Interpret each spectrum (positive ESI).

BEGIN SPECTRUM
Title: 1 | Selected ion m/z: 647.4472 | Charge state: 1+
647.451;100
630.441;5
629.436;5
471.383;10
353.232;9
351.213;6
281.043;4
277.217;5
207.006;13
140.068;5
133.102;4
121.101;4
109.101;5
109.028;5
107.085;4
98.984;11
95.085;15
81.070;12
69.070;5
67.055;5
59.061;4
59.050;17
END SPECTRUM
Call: Best ion formula, uncertain: C36H64NaO8+. This scan alone may not settle the call. It comes off at 5.5 min.
Assigned peaks: 59.050 C3H7O+ | 67.055 C5H7+ | 69.070 C5H9+ | 81.070 C6H9+ | 95.085 C7H11+ | 107.085 C8H11+ | 109.028 C6H5O2+ | 109.101 C8H13+ | 133.102 C10H13+ | 277.217 C18H29O2+ | 629.436 C36H62NaO7+ loss of H2O | 647.451 C36H64NaO8+ precursor

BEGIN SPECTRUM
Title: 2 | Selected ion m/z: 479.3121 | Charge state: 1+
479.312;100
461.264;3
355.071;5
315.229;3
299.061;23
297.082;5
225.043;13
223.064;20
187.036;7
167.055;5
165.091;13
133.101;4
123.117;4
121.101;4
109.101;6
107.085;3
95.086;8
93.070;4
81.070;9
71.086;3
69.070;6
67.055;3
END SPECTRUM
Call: By mass alone: 123.117 C9H15+, 109.101 C8H13+, 107.085 C8H11+, 95.086 C7H11+, 93.070 C7H9+, 81.070 C6H9+, 71.086 C5H11+, 69.070 C5H9+, 67.055 C5H7+. No formula scored well. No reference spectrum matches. It comes off at 5.5 min.

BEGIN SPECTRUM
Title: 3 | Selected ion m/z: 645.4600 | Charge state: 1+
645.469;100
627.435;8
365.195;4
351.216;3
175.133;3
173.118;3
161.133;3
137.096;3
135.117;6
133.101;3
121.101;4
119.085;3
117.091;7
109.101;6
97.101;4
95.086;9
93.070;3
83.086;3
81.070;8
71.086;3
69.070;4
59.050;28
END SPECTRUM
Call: By mass alone: 161.133 C12H17+, 135.117 C10H15+, 109.101 C8H13+, 97.101 C7H13+, 95.086 C7H11+, 93.070 C7H9+, 83.086 C6H11+, 81.070 C6H9+, 71.086 C5H11+, 69.070 C5H9+, 59.050 C3H7O+. Tentative formulas, best first: C35H65O10+ 0.10. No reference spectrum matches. It comes off at 5.6 min.

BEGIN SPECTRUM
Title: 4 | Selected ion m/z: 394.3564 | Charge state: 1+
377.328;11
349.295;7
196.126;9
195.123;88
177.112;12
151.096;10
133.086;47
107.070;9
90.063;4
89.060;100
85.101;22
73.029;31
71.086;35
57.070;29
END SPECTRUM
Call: Ion C21H48NO5+, likely [M+NH4]+ of C21H44O5; structure open. Likely class: Organooxygen compounds. It comes off at 5.6 min.
Assigned peaks: 57.070 C4H9+ | 71.086 C5H11+ | 73.029 C3H5O2+ | 85.101 C6H13+ | 107.070 C4H11O3+ | 151.096 C6H15O4+ | 195.123 C8H19O5+ loss of C13H29N | 349.295 C19H41O5+ loss of C2H7N | 377.328 C21H45O5+ loss of NH3
Candidates for C21H44O5 [M+NH4]+, with the chance of each: 2-[2-[2-(2-tridecoxyethoxy)ethoxy]ethoxy]ethanol, CCCCCCCCCCCCCOCCOCCOCCOCCO (0.30) | none of these (0.70)

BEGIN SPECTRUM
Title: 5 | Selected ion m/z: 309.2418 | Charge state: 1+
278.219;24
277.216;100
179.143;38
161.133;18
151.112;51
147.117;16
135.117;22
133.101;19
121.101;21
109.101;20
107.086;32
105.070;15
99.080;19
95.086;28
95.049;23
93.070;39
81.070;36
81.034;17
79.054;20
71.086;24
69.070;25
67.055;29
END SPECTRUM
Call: Probably FA 18:3;O methyl ester, C19H32O3, as [M+H]+. It comes off at 5.6 min.
Assigned peaks: 67.055 C5H7+ | 69.070 C5H9+ | 71.086 C5H11+ | 79.054 C6H7+ | 81.034 C5H5O+ | 81.070 C6H9+ | 93.070 C7H9+ | 95.049 C6H7O+ | 95.086 C7H11+ | 99.080 C6H11O+ | 105.070 C8H9+ | 107.086 C8H11+ | 109.101 C8H13+ | 133.101 C10H13+ loss of C9H20O3 | 135.117 C10H15+ loss of C9H18O3 | 147.117 C11H15+ loss of C8H18O3 | 151.112 C10H15O+ loss of C9H18O2 | 161.133 C12H17+ loss of C7H16O3 | 179.143 C12H19O+ loss of C7H14O2 | 277.216 C18H29O2+ loss of CH4O

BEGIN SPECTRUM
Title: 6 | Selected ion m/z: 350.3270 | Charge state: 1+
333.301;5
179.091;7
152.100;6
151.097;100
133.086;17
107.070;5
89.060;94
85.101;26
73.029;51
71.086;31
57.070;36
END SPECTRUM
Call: Tentatively 2-[2-(2-tridecoxyethoxy)ethoxy]ethanol, CCCCCCCCCCCCCOCCOCCOCCO or a related isomer (C19H40O4, [M+NH4]+). Likely class: Organooxygen compounds. It comes off at 5.6 min.
Assigned peaks: 57.070 C4H9+ | 71.086 C5H11+ | 73.029 C3H5O2+ | 85.101 C6H13+ | 107.070 C4H11O3+ | 151.097 C6H15O4+ loss of C13H29N | 333.301 C19H41O4+ loss of NH3
Candidates for C19H40O4 [M+NH4]+, with the chance of each: 2-[2-(2-tridecoxyethoxy)ethoxy]ethanol, CCCCCCCCCCCCCOCCOCCOCCO (0.64) | 2-[2-[2-(11-methyldodecoxy)ethoxy]ethoxy]ethanol, CC(C)CCCCCCCCCCOCCOCCOCCO (0.03) | none of these (0.33)

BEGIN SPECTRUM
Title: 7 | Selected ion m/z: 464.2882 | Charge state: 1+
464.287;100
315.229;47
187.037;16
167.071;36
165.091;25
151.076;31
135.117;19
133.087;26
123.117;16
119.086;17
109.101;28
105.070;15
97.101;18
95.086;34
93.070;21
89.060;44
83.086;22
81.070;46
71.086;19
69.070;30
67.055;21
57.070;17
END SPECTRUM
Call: By mass alone: 135.117 C10H15+, 133.087 C6H13O3+, 123.117 C9H15+, 119.086 C9H11+, 109.101 C8H13+, 105.070 C8H9+, 97.101 C7H13+, 95.086 C7H11+, 93.070 C7H9+, 89.060 C4H9O2+, 83.086 C6H11+, 81.070 C6H9+, 71.086 C5H11+, 69.070 C5H9+, 67.055 C5H7+, 57.070 C4H9+. Commonly read as 133.087 (polyethylene glycol unit), 89.060 (polyethylene glycol unit), though other structures fit. No formula scored well. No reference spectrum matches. It comes off at 5.6 min.

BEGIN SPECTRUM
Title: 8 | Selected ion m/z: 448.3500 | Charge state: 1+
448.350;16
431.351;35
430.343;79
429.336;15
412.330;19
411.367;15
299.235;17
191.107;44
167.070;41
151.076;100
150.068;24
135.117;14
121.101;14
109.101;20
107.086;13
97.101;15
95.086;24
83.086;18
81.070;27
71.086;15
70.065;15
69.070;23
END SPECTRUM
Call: Neutral losses: 2 H2O to 412.330. Tentative formulas, best first: C26H46N3O3+ 0.65. If right, neutral C26H45N3O3, [M+H]+. Assuming C26H46N3O3+: fragment formulas: 430.343 C26H44N3O2+, 412.330 C26H42N3O+, 191.107 C12H15O2+, 167.070 C9H11O3+, 151.076 C9H11O2+, 135.117 C10H15+, 109.101 C8H13+, 107.086 C8H11+, 97.101 C7H13+, 95.086 C7H11+, 83.086 C6H11+, 81.070 C6H9+, 71.086 C5H11+, 70.065 C4H8N+, 69.070 C5H9+. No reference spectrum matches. It comes off at 5.6 min.

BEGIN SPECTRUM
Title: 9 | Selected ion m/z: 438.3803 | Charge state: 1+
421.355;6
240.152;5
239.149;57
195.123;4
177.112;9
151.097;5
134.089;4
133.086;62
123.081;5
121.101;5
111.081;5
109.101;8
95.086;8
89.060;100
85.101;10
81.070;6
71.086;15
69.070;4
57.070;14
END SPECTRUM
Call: Ion C23H52NO6+, likely [M+NH4]+ of C23H48O6; structure open. Likely class: Organooxygen compounds. It comes off at 5.6 min.
Assigned peaks: 57.070 C4H9+ | 69.070 C5H9+ | 71.086 C5H11+ | 81.070 C6H9+ | 85.101 C6H13+ | 95.086 C7H11+ | 109.101 C8H13+ | 111.081 C7H11O+ | 123.081 C8H11O+ | 151.097 C6H15O4+ | 195.123 C8H19O5+ | 239.149 C10H23O6+ loss of C13H29N | 421.355 C23H49O6+ loss of NH3
Candidates for C23H48O6 [M+NH4]+, with the chance of each: 2-[2-[2-[2-(2-tridecoxyethoxy)ethoxy]ethoxy]ethoxy]ethanol, CCCCCCCCCCCCCOCCOCCOCCOCCOCCO (0.13) | CCCCCCCCCCCC(C)OCCOCCOCCOCCOCCO (in silico) (0.08) | CCCCCCCC(CCCCC)OCCOCCOCCOCCOCCO (0.03) | none of these (0.76)

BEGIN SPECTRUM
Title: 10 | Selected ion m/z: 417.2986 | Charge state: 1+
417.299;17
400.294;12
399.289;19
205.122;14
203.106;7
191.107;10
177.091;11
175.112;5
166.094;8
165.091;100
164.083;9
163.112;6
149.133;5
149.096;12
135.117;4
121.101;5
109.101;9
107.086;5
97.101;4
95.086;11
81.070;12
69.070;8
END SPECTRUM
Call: Ion C26H41O4+, likely [M+H]+ of C26H40O4; structure open. Likely class: Prenol lipids. It comes off at 5.6 min.
Assigned peaks: 69.070 C5H9+ | 81.070 C6H9+ | 95.086 C7H11+ | 97.101 C7H13+ | 107.086 C8H11+ | 109.101 C8H13+ | 135.117 C10H15+ | 149.096 C10H13O+ | 149.133 C11H17+ | 163.112 C11H15O+ | 165.091 C10H13O2+ | 175.112 C12H15O+ | 177.091 C11H13O2+ | 191.107 C12H15O2+ | 203.106 C13H15O2+ | 205.122 C13H17O2+ | 399.289 C26H39O3+ loss of H2O | 417.299 C26H41O4+ precursor
Candidates for C26H40O4 [M+H]+, with the chance of each: CC(=CCCCCC(C)C(=O)O)CCCC1(C)CCc2c(C)c(O)c(C)c(C)c2O1 (0.08) | CC(=CCCC(C)CCCC1(C)CCc2c(C)c(O)c(C)c(C)c2O1)CCC(=O)O (in silico) (0.05) | none of these (0.87)

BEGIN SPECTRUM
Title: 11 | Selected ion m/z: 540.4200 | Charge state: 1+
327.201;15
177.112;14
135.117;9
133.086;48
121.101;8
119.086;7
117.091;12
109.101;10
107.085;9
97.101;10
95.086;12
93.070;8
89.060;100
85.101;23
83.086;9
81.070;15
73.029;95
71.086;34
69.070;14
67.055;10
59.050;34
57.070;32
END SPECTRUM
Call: By mass alone: 135.117 C10H15+, 119.086 C9H11+, 109.101 C8H13+, 107.085 C8H11+, 97.101 C7H13+, 95.086 C7H11+, 93.070 C7H9+, 89.060 C4H9O2+, 85.101 C6H13+, 83.086 C6H11+, 81.070 C6H9+, 73.029 C3H5O2+, 71.086 C5H11+, 69.070 C5H9+, 67.055 C5H7+, 59.050 C3H7O+, 57.070 C4H9+. Commonly read as 89.060 (polyethylene glycol unit), though other structures fit. No formula scored well. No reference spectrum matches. It comes off at 5.6 min.

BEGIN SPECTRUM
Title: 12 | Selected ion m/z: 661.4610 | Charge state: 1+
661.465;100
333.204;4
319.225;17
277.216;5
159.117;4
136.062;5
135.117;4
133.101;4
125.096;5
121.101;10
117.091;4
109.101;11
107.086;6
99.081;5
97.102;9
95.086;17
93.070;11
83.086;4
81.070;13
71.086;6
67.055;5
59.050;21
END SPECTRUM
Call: Best ion formula, uncertain: C37H66NaO8+. This ion alone may not settle the call. It comes off at 5.6 min.
Assigned peaks: 59.050 C3H7O+ | 67.055 C5H7+ | 71.086 C5H11+ | 81.070 C6H9+ | 83.086 C6H11+ | 93.070 C7H9+ | 95.086 C7H11+ | 97.102 C7H13+ | 99.081 C6H11O+ | 107.086 C8H11+ | 109.101 C8H13+ | 117.091 C6H13O2+ | 125.096 C8H13O+ | 133.101 C10H13+ | 135.117 C10H15+ | 159.117 C12H15+ | 277.216 C18H29O2+ | 661.465 C37H66NaO8+ precursor

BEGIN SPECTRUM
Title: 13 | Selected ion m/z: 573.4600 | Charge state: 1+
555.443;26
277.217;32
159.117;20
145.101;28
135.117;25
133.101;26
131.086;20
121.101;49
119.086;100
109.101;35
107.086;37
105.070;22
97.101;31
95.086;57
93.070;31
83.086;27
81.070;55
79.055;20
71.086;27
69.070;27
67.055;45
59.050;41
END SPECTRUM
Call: By mass alone: 159.117 C12H15+, 145.101 C11H13+, 135.117 C10H15+, 133.101 C10H13+, 131.086 C10H11+, 119.086 C9H11+, 109.101 C8H13+, 107.086 C8H11+, 105.070 C8H9+, 97.101 C7H13+, 95.086 C7H11+, 93.070 C7H9+, 83.086 C6H11+, 81.070 C6H9+, 79.055 C6H7+, 71.086 C5H11+, 69.070 C5H9+, 67.055 C5H7+, 59.050 C3H7O+. Tentative formulas, best first: C35H61N2O4+ 0.17. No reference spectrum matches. It comes off at 5.6 min.

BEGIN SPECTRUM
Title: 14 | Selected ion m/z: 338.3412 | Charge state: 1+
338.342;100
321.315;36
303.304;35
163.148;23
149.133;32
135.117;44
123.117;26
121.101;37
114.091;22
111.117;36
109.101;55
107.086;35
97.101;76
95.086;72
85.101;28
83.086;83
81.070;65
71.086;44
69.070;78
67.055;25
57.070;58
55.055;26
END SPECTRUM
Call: Ion C22H44NO+, likely [M+H]+ of C22H43NO; structure open. Likely class: Fatty Acyls. It comes off at 5.6 min.
Assigned peaks: 55.055 C4H7+ | 57.070 C4H9+ | 67.055 C5H7+ | 69.070 C5H9+ | 71.086 C5H11+ | 81.070 C6H9+ | 83.086 C6H11+ | 85.101 C6H13+ | 95.086 C7H11+ | 97.101 C7H13+ | 107.086 C8H11+ | 109.101 C8H13+ | 111.117 C8H15+ | 114.091 C6H12NO+ | 123.117 C9H15+ | 135.117 C10H15+ | 149.133 C11H17+ loss of C11H27NO | 163.148 C12H19+ loss of C10H25NO | 303.304 C22H39+ loss of H2O + NH3 | 321.315 C22H41O+ loss of NH3 | 338.342 C22H44NO+ precursor

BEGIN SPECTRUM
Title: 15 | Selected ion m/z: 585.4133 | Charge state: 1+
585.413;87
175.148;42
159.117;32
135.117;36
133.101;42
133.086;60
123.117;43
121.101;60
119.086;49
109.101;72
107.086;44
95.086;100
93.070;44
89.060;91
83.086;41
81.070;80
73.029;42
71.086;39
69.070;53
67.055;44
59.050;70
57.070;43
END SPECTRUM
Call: Best ion formula, uncertain: C36H57O6+. This ion alone may not settle the call. It comes off at 5.6 min.
Assigned peaks: 57.070 C4H9+ | 59.050 C3H7O+ | 67.055 C5H7+ | 69.070 C5H9+ | 71.086 C5H11+ | 73.029 C3H5O2+ | 81.070 C6H9+ | 83.086 C6H11+ | 93.070 C7H9+ | 95.086 C7H11+ | 107.086 C8H11+ | 109.101 C8H13+ | 119.086 C9H11+ | 123.117 C9H15+ | 133.101 C10H13+ | 135.117 C10H15+ | 159.117 C12H15+ | 175.148 C13H19+ | 585.413 C36H57O6+ precursor

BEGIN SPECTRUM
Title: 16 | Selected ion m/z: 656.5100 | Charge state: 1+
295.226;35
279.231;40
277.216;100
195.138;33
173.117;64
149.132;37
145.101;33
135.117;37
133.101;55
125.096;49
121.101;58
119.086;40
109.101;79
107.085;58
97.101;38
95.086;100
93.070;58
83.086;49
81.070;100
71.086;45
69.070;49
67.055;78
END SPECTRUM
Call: Ion C37H70NO8+, likely [M+NH4]+ of C37H66O8; structure open. It comes off at 5.6 min.
Assigned peaks: 67.055 C5H7+ | 69.070 C5H9+ | 71.086 C5H11+ | 81.070 C6H9+ | 83.086 C6H11+ | 93.070 C7H9+ | 95.086 C7H11+ | 97.101 C7H13+ | 107.085 C8H11+ | 109.101 C8H13+ | 119.086 C9H11+ | 125.096 C8H13O+ | 133.101 C10H13+ | 135.117 C10H15+ | 145.101 C11H13+ | 149.132 C11H17+ | 173.117 C9H17O3+ | 195.138 C12H19O2+ | 277.216 C18H29O2+ | 279.231 C18H31O2+ | 295.226 C18H31O3+

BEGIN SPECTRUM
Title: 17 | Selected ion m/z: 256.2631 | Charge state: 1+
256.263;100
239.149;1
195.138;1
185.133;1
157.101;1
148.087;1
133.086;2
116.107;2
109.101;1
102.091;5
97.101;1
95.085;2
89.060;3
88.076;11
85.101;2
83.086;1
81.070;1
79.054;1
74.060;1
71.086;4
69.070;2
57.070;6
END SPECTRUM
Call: [M+H]+ of C16H33NO; probably Palmitamide, CCCCCCCCCCCCCCCC(N)=O or a near isomer. Likely class: Fatty Acyls. It comes off at 5.6 min.
Assigned peaks: 57.070 C4H9+ loss of C12H25NO | 69.070 C5H9+ loss of C11H25NO | 71.086 C5H11+ loss of C11H23NO | 74.060 C3H8NO+ loss of C13H26 | 79.054 C6H7+ loss of C10H27NO | 81.070 C6H9+ loss of C10H25NO | 83.086 C6H11+ loss of C10H23NO | 85.101 C6H13+ loss of C10H21NO | 88.076 C4H10NO+ loss of C12H24 | 95.085 C7H11+ loss of C9H23NO | 97.101 C7H13+ loss of C9H21NO | 102.091 C5H12NO+ loss of C11H22 | 109.101 C8H13+ loss of C8H21NO | 116.107 C6H14NO+ loss of C10H20 | 256.263 C16H34NO+ precursor
Candidates for C16H33NO [M+H]+, with the chance of each: Palmitamide, CCCCCCCCCCCCCCCC(N)=O (0.85) | none of these (0.15)

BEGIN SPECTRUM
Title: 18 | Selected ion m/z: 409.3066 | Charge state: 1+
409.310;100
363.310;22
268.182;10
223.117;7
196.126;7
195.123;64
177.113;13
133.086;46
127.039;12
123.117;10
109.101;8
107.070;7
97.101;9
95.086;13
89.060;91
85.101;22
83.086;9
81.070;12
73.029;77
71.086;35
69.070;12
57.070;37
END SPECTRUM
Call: By mass alone: 123.117 C9H15+, 109.101 C8H13+, 107.070 C4H11O3+, 97.101 C7H13+, 95.086 C7H11+, 89.060 C4H9O2+, 85.101 C6H13+, 83.086 C6H11+, 81.070 C6H9+, 73.029 C3H5O2+, 71.086 C5H11+, 69.070 C5H9+, 57.070 C4H9+. Commonly read as 89.060 (polyethylene glycol unit), though other structures fit. Tentative formulas, best first: C21H46O5P+ 0.08. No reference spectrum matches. It comes off at 5.6 min.

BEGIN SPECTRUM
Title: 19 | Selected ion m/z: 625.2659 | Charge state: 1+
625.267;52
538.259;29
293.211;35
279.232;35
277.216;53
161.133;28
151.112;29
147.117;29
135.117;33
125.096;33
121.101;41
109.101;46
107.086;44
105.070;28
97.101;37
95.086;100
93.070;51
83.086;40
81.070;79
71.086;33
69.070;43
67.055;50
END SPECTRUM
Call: By mass alone: 161.133 C12H17+, 147.117 C11H15+, 135.117 C10H15+, 109.101 C8H13+, 107.086 C8H11+, 105.070 C8H9+, 97.101 C7H13+, 95.086 C7H11+, 93.070 C7H9+, 83.086 C6H11+, 81.070 C6H9+, 71.086 C5H11+, 69.070 C5H9+, 67.055 C5H7+. Tentative formulas, best first: C27H45O16+ 0.16; C34H41O11+ 0.13. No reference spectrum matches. It comes off at 5.7 min.

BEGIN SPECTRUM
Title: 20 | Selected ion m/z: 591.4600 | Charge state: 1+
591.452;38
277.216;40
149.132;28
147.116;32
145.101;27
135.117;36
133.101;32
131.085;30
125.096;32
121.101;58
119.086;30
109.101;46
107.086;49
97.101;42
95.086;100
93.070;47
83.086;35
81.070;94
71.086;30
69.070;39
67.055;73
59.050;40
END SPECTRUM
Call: Ion C34H64NaO6+, likely [M+Na]+ of C34H64O6; structure open. This ion alone may not settle the call. It comes off at 5.7 min.
Assigned peaks: 59.050 C3H7O+ | 67.055 C5H7+ | 69.070 C5H9+ | 71.086 C5H11+ | 81.070 C6H9+ | 83.086 C6H11+ | 93.070 C7H9+ | 95.086 C7H11+ | 97.101 C7H13+ | 107.086 C8H11+ | 109.101 C8H13+ | 119.086 C9H11+ | 125.096 C8H13O+ | 131.085 C10H11+ | 133.101 C10H13+ | 135.117 C10H15+ | 145.101 C11H13+ | 147.116 C11H15+ | 149.132 C11H17+

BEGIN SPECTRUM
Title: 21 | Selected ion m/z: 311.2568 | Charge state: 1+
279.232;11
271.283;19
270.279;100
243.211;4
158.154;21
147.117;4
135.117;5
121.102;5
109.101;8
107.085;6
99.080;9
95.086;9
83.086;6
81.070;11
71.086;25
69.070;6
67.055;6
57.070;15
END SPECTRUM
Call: The ion is C19H35O3+. Much of the strong signal is not assigned to this ion. It comes off at 5.7 min.

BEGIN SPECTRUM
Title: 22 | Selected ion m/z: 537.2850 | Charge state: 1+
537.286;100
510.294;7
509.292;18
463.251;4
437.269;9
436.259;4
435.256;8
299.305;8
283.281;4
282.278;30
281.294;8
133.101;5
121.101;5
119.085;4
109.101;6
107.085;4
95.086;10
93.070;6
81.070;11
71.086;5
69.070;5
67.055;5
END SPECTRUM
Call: Ion C33H37N4O3+, likely [M+H]+ of C33H36N4O3; structure open. Likely class: Tetrapyrroles and derivatives. It comes off at 5.7 min.
Assigned peaks: 67.055 C5H7+ | 69.070 C5H9+ | 71.086 C5H11+ | 81.070 C6H9+ | 93.070 C7H9+ | 95.086 C7H11+ | 107.085 C8H11+ | 109.101 C8H13+ | 119.085 C9H11+ | 133.101 C10H13+ | 435.256 C29H31N4+ loss of C4H6O3 | 437.269 C29H33N4+ loss of C4H4O3 | 463.251 C30H31N4O+ loss of C3H6O2 | 509.292 C32H37N4O2+ loss of CO | 537.286 C33H37N4O3+ precursor

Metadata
Organism or sample type: Mus musculus
Mass spectrometer: Q Exactive
Study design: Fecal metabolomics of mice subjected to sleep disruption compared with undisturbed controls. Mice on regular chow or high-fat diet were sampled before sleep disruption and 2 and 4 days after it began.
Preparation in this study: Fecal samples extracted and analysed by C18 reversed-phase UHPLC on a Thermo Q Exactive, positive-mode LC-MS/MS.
Run details: treatment: control (no sleep disruption); time: day 4 of sleep disruption; strain: C57BL/6N; material: feces; medium: regular chow diet; latitude and longitude as deposited: 42.06 N, 87.67 W; method: C18 RP UHPLC, Q Exactive, positive mode
Study: ONR MouseStudy
